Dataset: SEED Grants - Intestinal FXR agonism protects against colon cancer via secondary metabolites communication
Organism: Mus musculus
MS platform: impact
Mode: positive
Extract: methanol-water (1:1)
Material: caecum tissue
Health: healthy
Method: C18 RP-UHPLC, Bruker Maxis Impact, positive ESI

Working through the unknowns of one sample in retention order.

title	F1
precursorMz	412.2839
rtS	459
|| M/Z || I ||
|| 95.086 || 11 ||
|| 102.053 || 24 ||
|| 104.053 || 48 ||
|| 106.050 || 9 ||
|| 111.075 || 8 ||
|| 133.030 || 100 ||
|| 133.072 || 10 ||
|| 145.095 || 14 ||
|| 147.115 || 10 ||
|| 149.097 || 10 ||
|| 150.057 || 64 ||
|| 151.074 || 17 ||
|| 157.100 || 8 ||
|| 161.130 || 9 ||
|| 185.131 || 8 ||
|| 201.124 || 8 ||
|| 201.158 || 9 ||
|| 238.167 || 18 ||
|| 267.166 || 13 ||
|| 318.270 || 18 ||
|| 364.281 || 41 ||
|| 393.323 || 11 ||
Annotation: Neutral losses: CH4S to 364.281. Main product ions: 150.057 C5H12NO2S+, 133.030 C5H9O2S+, 104.053 C4H10NS+. A weak lead: FA 18:2 amide of methionine, C23H41NO3S, [M+H]+.

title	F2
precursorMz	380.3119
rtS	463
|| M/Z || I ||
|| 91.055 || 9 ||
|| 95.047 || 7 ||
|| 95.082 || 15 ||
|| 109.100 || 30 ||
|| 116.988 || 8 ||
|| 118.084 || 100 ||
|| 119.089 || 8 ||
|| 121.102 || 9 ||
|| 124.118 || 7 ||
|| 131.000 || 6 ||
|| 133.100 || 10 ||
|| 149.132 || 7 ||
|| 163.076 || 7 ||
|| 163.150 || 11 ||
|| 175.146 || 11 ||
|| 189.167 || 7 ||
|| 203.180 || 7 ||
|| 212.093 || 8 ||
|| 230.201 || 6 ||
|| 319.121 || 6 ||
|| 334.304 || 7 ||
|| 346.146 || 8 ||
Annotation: A weak lead: FA 18:2 amide of valine, C23H41NO3, [M+H]+.

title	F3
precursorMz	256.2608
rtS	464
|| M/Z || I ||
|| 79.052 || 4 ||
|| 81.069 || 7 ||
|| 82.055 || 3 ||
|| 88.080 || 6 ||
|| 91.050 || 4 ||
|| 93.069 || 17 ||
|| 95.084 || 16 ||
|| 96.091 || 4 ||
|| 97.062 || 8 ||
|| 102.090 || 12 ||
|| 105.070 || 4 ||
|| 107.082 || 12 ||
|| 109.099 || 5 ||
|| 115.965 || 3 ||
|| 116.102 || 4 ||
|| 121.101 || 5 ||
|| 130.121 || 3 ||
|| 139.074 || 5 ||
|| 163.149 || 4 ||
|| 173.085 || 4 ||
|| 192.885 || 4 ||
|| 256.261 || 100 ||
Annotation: Tentative composition C16H34NO+. This scan alone may not settle the call.

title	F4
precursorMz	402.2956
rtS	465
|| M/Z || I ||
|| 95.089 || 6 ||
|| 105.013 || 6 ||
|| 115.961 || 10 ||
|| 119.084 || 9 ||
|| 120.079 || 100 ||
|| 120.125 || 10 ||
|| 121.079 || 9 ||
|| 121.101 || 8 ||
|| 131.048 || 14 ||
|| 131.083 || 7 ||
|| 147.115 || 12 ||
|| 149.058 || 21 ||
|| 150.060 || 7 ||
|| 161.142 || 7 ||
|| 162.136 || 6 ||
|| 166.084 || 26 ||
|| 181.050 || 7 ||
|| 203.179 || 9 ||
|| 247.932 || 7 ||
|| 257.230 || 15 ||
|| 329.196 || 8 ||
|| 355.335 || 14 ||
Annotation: Fragments: 166.084 C9H12NO2+, 149.058 C9H9O2+, 147.115 C11H15+, 131.048 C9H7O+, 120.079 C8H10N+, 119.084 C9H11+. A weak lead: FA 16:1 amide of phenylalanine, C25H39NO3, [M+H]+.

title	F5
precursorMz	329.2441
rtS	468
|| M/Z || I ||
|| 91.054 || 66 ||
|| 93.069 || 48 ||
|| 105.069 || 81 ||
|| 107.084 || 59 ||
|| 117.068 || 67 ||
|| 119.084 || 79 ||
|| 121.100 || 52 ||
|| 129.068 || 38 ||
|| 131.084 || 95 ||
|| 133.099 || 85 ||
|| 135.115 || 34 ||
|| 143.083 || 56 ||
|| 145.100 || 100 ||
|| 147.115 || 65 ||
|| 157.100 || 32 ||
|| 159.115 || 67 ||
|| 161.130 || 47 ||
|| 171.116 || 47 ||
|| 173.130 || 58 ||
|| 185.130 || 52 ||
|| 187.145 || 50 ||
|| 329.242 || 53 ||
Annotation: Peaks explained: 145.100 C11H13+, 133.099 C10H13+, 131.084 C10H11+, 119.084 C9H11+, 117.068 C9H9+, 105.069 C8H9+. Composition C22H33O2+; not identified further.

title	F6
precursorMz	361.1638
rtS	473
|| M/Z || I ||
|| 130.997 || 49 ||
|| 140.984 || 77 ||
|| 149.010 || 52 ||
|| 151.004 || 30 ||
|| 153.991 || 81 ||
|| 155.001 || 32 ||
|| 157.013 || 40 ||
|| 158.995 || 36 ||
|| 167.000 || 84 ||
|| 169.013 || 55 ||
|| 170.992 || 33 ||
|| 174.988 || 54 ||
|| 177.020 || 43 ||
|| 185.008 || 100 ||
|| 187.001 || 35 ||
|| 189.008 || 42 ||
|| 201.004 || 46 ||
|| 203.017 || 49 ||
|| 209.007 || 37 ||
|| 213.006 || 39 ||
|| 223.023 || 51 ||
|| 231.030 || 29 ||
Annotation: Reads as metal adduct ion. This scan alone may not settle the call.

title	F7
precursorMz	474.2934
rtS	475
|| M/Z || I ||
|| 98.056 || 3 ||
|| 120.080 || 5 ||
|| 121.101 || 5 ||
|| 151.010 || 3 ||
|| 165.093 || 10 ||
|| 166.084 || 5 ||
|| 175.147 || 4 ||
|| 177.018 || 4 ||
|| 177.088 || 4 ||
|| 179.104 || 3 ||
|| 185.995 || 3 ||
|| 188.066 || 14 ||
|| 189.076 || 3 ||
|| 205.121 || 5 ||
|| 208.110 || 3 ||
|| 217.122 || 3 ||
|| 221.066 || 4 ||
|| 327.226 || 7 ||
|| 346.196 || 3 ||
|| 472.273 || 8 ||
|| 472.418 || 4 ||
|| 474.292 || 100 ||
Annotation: A weak lead: FA 20:4 amide of phenylalanine, C29H41NO3, [M+Na]+. This ion alone may not settle the call.

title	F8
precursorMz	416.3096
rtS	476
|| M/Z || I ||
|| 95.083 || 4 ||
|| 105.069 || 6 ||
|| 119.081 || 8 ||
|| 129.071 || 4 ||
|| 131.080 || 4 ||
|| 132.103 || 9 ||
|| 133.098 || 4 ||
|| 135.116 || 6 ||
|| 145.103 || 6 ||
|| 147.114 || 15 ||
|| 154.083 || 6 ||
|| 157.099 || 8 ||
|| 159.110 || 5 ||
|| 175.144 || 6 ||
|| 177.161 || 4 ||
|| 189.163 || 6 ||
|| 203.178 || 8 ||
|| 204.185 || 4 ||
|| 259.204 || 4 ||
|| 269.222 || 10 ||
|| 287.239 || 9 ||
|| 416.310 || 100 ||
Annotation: Probably FA 18:2 amide of leucine, C24H43NO3, as [M+Na]+. This ion alone may not settle the call.
